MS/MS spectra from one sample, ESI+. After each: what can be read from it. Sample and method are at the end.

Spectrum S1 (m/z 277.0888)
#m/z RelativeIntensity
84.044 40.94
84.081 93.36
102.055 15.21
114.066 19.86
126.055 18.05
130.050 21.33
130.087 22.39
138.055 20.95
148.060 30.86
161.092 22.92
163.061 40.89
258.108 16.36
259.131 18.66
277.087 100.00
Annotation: Small ions: 138.055 C7H8NO2+, 126.055 C6H8NO2+, 114.066 C4H8N3O+, 84.081 C5H10N+, 84.044 C4H6NO+. Commonly read as 84.081 (lysine or pipecolate immonium), 84.044 (glutamate or glutamine fragment), though other structures fit. Elutes at 0.3 min.

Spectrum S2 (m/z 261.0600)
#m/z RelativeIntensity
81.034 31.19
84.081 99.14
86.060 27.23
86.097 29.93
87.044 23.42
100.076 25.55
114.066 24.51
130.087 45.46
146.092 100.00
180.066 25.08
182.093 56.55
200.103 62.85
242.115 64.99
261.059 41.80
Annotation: Small ions: 114.066 C4H8N3O+, 87.044 C4H7O2+, 86.060 C4H8NO+, 81.034 C5H5O+. Elutes at 0.3 min.

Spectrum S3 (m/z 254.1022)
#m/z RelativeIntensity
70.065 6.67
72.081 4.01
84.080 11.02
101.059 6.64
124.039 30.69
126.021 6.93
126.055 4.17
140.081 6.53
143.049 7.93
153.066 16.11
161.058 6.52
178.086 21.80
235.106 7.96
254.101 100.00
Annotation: Ion C12H16NO5+, likely [M+H]+ of C12H15NO5; structure open. A better scan would help confirm this. (p = 0.76). Elutes at 0.3 min.
Assigned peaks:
254.101 precursor
178.086 C10H12NO2+ loss of C2H4O3
143.049 C10H7O+ loss of C2H9NO4
126.055 C6H8NO2+ loss of C6H8O3
124.039 C6H6NO2+ loss of C6H10O3
101.059 C5H9O2+ loss of C7H7NO3
84.080 C5H10N+ loss of C7H6O5
72.081 C4H10N+ loss of C8H6O5
70.065 C4H8N+ loss of C8H8O5

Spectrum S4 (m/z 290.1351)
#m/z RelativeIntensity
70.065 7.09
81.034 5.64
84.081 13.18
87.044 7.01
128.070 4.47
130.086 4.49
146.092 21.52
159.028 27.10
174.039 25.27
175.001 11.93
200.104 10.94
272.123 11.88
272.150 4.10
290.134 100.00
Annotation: Ion formula probably C11H20N3O6+. A better scan would help confirm this. (p = 0.77). Elutes at 0.4 min.
Assigned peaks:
290.134 precursor
200.104 C8H14N3O3+ loss of C3H6O3
159.028 C4H5N3O4+•
146.092 C5H12N3O2+ loss of C6H8O4
130.086 C6H12NO2+ loss of C5H8N2O4
128.070 C6H10NO2+ loss of C5H10N2O4
87.044 C4H7O2+
84.081 C5H10N+
81.034 C5H5O+
70.065 C4H8N+

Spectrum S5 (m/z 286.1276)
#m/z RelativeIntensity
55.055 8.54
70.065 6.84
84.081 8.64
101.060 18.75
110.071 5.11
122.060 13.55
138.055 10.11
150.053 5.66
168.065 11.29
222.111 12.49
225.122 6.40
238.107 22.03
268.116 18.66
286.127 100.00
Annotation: Precursor loses H2O to 268.116, CH2O2 + H2O to 222.111. Small ions: 168.065 C8H10NO3+, 138.055 C7H8NO2+, 122.060 C7H8NO+, 110.071 C5H8N3+, 101.060 C5H9O2+, 84.081 C5H10N+, 70.065 C4H8N+, 55.055 C4H7+. Commonly read as 110.071 (histidine immonium), 84.081 (lysine or pipecolate immonium), 70.065 (proline immonium), though other structures fit. Elutes at 0.4 min.

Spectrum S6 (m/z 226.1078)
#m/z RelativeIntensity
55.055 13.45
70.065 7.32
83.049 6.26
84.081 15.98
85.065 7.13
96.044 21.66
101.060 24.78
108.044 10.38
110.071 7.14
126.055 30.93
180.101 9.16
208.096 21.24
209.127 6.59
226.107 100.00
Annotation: Ion C11H16NO4+, likely [M+H]+ of C11H15NO4; structure open. (p = 0.83). Elutes at 0.4 min.
Assigned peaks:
226.107 precursor
208.096 C11H14NO3+ loss of H2O
126.055 C6H8NO2+ loss of C5H8O2
108.044 C6H6NO+ loss of C5H10O3
101.060 C5H9O2+ loss of C6H7NO2
96.044 C5H6NO+ loss of C6H10O3
85.065 C5H9O+ loss of C6H7NO3
84.081 C5H10N+ loss of C6H6O4
83.049 C5H7O+ loss of C6H9NO3
70.065 C4H8N+ loss of C7H8O4
55.055 C4H7+ loss of C7H9NO4

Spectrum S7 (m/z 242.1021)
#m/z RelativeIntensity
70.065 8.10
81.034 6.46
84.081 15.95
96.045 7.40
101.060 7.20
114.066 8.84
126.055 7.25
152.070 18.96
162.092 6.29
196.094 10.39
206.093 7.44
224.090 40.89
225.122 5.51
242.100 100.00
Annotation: Precursor loses C6H10O4 to 96.045. Small ions: 126.055 C6H8NO2+, 114.066 C4H8N3O+, 101.060 C5H9O2+, 96.045 C5H6NO+, 84.081 C5H10N+, 81.034 C5H5O+, 70.065 C4H8N+. Commonly read as 84.081 (lysine or pipecolate immonium), 70.065 (proline immonium), though other structures fit. Elutes at 0.4 min.

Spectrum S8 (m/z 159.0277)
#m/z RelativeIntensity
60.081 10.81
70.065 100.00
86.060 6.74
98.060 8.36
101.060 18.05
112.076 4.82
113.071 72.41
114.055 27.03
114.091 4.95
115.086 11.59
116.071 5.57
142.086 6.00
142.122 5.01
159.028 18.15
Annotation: The ion is C5H4N4NaO+. Possibly formed in the source. Some main peaks are unassigned, so the spectrum may be mixed. Elutes at 0.4 min.

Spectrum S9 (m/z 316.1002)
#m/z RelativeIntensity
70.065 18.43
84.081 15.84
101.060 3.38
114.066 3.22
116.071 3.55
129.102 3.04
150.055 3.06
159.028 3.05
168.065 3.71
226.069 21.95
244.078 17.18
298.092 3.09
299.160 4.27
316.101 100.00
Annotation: [M+Na]+ of C11H19NO8, probably N-Acetylmuramic Acid, CC(=O)NC1C(O)OC(CO)C(O)C1OC(C)C(=O)O. Likely class: Organooxygen compounds. (p = 0.75). Elutes at 0.4 min.
Chance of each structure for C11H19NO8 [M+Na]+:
N-Acetylmuramic Acid, CC(=O)NC1C(O)OC(CO)C(O)C1OC(C)C(=O)O (0.86)
not listed (0.14)
Assigned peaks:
316.101 precursor
244.078 C8H15NNaO6+ loss of C3H4O2
226.069 C8H13NNaO5+ loss of C3H6O3
168.065 C8H10NO3+ loss of C3H9NaO5
159.028 C6H7O5+ loss of C5H12NNaO3
150.055 C8H8NO2+ loss of C3H11NaO6
116.071 C5H10NO2+
101.060 C5H9O2+
84.081 C5H10N+
70.065 C4H8N+

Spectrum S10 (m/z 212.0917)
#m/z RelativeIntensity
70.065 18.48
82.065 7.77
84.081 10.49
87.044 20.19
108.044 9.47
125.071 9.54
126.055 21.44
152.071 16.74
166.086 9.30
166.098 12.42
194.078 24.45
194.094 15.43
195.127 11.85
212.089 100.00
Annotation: Precursor loses CH2O2 to 166.086, C2H4O2 to 152.071. Small ions: 152.071 C8H10NO2+, 126.055 C6H8NO2+, 108.044 C6H6NO+, 87.044 C4H7O2+, 84.081 C5H10N+, 82.065 C5H8N+, 70.065 C4H8N+. Commonly read as 84.081 (lysine or pipecolate immonium), 70.065 (proline immonium), though other structures fit. Elutes at 0.4 min.

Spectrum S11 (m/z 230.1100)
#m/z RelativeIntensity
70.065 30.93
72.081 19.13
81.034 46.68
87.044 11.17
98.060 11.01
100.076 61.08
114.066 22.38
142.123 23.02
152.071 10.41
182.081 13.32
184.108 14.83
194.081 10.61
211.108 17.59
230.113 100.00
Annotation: Small ions: 100.076 C5H10NO+, 87.044 C4H7O2+, 72.081 C4H10N+, 70.065 C4H8N+. Commonly read as 70.065 (proline immonium), though other structures fit. Elutes at 0.4 min.

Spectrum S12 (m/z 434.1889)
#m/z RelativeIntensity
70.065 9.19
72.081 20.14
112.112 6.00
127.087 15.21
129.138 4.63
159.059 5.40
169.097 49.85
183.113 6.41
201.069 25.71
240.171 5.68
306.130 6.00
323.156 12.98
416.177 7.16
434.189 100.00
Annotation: Ion C17H32N5O4S2+, likely [M+H]+ of C17H31N5O4S2; structure open. Likely class: Carboxylic acids and derivatives. (p = 0.86). Elutes at 0.4 min.
Assigned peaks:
434.189 precursor
416.177 C17H30N5O3S2+ loss of H2O
323.156 C12H27N4O2S2+ loss of C5H5NO2
306.130 C12H24N3O2S2+ loss of C5H8N2O2
240.171 C12H22N3O2+ loss of C5H10N2O2S2
183.113 C9H15N2O2+
169.097 C8H13N2O2+
159.059 C6H11N2OS+
129.138 C7H17N2+
127.087 C6H11N2O+
112.112 C7H14N+
72.081 C4H10N+
70.065 C4H8N+

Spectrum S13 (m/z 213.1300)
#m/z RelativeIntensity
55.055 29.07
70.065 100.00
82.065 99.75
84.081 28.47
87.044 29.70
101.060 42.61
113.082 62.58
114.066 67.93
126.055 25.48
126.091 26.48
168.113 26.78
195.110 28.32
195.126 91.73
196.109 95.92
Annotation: Small ions: 55.055 C4H7+. Elutes at 0.4 min.

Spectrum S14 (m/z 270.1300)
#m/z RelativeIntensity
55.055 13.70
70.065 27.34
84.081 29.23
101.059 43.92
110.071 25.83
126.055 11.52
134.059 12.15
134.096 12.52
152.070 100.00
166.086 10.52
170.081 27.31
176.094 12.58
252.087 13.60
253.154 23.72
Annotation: Small ions: 134.096 C9H12N+, 101.059 C5H9O2+, 84.081 C5H10N+, 70.065 C4H8N+, 55.055 C4H7+. Commonly read as 84.081 (lysine or pipecolate immonium), 70.065 (proline immonium), though other structures fit. Elutes at 0.4 min.

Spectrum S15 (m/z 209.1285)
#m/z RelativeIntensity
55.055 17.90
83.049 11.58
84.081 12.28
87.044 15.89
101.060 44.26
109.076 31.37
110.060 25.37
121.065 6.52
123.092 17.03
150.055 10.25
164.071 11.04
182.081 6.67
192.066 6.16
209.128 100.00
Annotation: Ion formula probably C11H17N2O2+. (p = 0.84). Elutes at 0.4 min.
Assigned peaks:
209.128 precursor
164.071 C9H10NO2+ loss of C2H7N
150.055 C8H8NO2+ loss of C3H9N
123.092 C7H11N2+ loss of C4H6O2
121.065 C8H9O+ loss of C3H8N2O
110.060 C6H8NO+ loss of C5H9NO
109.076 C6H9N2+ loss of C5H8O2
101.060 C5H9O2+ loss of C6H8N2
87.044 C4H7O2+ loss of C7H10N2
84.081 C5H10N+ loss of C6H7NO2
83.049 C5H7O+ loss of C6H10N2O
55.055 C4H7+ loss of C7H10N2O2

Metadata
Species: Rattus
Mass spectrometer: Q Exactive
Preparation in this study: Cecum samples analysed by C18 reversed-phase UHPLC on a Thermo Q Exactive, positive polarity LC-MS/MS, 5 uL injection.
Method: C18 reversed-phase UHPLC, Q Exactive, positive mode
Material: cecum
Dataset: SEED - Rat Cecum
Keywords: SEED, CMI, rat, cecum
Accession: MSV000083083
